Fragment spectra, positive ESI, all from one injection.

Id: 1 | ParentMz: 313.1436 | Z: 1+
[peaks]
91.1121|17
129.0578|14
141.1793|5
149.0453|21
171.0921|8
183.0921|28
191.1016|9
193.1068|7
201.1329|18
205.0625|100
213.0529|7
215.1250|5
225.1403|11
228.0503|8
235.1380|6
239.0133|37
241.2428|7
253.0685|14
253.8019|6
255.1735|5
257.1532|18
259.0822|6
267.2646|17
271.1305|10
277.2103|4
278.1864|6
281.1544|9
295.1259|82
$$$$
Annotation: The ion is C19H21O4+. This scan alone may not settle the call. Some main peaks are unassigned, so the spectrum may be mixed. Eluted at 454 s.

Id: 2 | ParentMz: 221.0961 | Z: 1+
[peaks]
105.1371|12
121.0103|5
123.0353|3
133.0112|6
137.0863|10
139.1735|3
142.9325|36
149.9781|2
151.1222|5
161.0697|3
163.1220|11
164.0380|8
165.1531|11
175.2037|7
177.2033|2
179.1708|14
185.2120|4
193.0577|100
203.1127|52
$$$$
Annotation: The ion is C16H13O+. This scan alone may not settle the call. Some main peaks are unassigned, so the spectrum may be mixed. Eluted at 518 s.

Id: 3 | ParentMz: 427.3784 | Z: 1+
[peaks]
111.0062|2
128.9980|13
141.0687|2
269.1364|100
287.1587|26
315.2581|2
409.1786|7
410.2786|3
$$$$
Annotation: The ion is C26H51O4+. This scan alone may not settle the call. Some main peaks are unassigned, so the spectrum may be mixed. Eluted at 416 s.

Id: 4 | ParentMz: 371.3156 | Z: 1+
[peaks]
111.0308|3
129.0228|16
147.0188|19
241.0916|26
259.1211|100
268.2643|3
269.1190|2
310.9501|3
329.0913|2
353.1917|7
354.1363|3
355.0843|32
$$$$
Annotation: The ion is C22H43O4+. This scan alone may not settle the call. Some main peaks are unassigned, so the spectrum may be mixed. Eluted at 407 s.

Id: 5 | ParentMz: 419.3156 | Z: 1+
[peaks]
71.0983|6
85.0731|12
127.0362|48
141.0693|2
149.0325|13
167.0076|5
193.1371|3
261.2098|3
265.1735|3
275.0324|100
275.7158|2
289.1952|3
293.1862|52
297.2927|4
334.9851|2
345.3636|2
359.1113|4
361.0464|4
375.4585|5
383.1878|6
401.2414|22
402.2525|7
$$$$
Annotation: The ion is C26H43O4+. This scan alone may not settle the call. Some main peaks are unassigned, so the spectrum may be mixed. Eluted at 460 s.

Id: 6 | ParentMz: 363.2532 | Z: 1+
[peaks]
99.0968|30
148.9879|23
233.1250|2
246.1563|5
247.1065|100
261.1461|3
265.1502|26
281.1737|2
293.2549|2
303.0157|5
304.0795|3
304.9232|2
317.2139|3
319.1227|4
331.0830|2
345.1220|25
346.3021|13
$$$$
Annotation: Ion formula probably C22H35O4+. This scan alone may not settle the call. Some main peaks are unassigned, so the spectrum may be mixed. Eluted at 419 s.

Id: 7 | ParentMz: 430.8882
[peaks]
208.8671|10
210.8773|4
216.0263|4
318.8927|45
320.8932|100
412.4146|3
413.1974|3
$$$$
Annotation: Likely inorganic or metal-containing ion. This scan alone may not settle the call. Eluted at 459 s.

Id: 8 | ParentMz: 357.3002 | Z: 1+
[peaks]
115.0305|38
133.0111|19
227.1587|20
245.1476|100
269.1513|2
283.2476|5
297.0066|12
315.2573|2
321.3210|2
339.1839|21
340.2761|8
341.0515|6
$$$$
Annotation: The ion is C21H41O4+. This scan alone may not settle the call. Some main peaks are unassigned, so the spectrum may be mixed. Eluted at 431 s.

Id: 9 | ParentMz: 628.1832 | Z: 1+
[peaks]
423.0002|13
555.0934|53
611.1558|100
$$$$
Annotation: Precursor loses NH3 to 611.1558. Candidate ion formulas, none certain: C22H34N3O18+, score 0.56. If C22H34N3O18+: peaks explained: 611.1558 C22H31N2O18+, 555.0934 C18H23N2O18+, 423.0002 C8H11N2O18+. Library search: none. Eluted at 442 s.

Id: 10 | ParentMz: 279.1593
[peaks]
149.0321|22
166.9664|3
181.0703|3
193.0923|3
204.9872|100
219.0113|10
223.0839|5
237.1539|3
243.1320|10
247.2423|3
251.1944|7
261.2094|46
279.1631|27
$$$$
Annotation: The ion is C16H23O4+. This scan alone may not settle the call. Some main peaks are unassigned, so the spectrum may be mixed. Eluted at 477 s.

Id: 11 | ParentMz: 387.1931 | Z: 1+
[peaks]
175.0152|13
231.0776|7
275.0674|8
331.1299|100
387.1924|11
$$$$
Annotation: Precursor loses C4H8 to 331.1299. Candidate ion formulas, none certain: C19H32O6P+, score 0.54; C24H28NaO3+, score 0.08. The first would be C19H31O6P as [M+H]+. If C19H32O6P+: peaks explained: 331.1299 C15H24O6P+, 275.0674 C11H16O6P+, 231.0776 C10H16O4P+, 175.0152 C6H8O4P+. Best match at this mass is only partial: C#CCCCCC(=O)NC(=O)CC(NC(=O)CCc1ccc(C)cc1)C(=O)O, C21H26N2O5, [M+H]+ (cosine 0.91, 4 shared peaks). Eluted at 483 s.

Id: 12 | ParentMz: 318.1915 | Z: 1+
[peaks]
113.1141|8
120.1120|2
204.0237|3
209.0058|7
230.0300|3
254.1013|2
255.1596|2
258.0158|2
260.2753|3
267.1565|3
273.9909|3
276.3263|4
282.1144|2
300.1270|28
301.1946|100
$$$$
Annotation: Ion formula probably C15H28NO6+. This scan alone may not settle the call. Some main peaks are unassigned, so the spectrum may be mixed. Eluted at 415 s.

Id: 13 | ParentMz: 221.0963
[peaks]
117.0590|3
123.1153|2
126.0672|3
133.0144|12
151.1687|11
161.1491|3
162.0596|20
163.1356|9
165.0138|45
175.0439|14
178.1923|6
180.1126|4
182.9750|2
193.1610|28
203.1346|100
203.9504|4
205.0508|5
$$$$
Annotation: The ion is C16H13O+. This scan alone may not settle the call. Some main peaks are unassigned, so the spectrum may be mixed. Eluted at 434 s.

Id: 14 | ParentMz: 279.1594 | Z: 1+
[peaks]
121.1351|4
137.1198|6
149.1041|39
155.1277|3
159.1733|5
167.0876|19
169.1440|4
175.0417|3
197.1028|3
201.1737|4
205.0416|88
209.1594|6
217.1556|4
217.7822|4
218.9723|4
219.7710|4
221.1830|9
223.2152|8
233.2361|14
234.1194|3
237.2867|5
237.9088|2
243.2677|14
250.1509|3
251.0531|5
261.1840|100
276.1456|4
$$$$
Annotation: The ion is C16H23O4+. This scan alone may not settle the call. Some main peaks are unassigned, so the spectrum may be mixed. Eluted at 417 s.

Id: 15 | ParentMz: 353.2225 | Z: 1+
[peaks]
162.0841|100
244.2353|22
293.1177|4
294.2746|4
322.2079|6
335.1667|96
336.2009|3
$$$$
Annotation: Ion formula probably C22H29N2O2+. This scan alone may not settle the call. Some main peaks are unassigned, so the spectrum may be mixed. Eluted at 437 s.

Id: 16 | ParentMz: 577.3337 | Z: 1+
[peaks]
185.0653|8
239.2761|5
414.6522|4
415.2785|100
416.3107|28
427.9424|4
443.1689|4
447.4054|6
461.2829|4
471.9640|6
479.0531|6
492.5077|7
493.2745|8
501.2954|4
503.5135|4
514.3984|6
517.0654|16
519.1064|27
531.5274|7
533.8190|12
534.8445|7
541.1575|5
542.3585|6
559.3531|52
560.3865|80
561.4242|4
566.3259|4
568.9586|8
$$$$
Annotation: The ion is C30H50NaO9+. This scan alone may not settle the call. Eluted at 471 s.

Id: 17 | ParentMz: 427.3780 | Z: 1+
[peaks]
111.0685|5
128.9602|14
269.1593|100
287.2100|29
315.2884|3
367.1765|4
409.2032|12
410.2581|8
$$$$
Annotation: The ion is C26H51O4+. This scan alone may not settle the call. Some main peaks are unassigned, so the spectrum may be mixed. Eluted at 498 s.

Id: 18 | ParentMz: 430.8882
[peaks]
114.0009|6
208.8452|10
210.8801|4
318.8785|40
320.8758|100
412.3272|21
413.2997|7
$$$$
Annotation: Likely inorganic or metal-containing ion. This scan alone may not settle the call. Eluted at 522 s.

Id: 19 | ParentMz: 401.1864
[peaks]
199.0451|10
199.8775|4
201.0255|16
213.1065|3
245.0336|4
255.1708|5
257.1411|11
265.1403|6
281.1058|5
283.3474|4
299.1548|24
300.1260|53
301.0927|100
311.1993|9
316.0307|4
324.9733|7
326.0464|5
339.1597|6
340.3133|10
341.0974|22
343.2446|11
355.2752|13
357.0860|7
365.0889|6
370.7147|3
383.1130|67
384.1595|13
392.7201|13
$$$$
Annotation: Ion formula probably C25H25N2O3+. Some main peaks are unassigned, so the spectrum may be mixed. Eluted at 521 s.

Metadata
Source: Homo sapiens
Instrument: LTQ Orbitrap Velos
This injection: treatment: mock infection; material: cultured lung cells, lipid extract; strain: Calu-3; extract: MPLEx chloroform/methanol, organic phase (lipids); method: lipidomics LC-MS/MS, positive mode, C18 column, LTQ Orbitrap Velos; time: 12 h
Project: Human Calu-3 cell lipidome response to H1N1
Tags: omics, lipidomics, H7N9
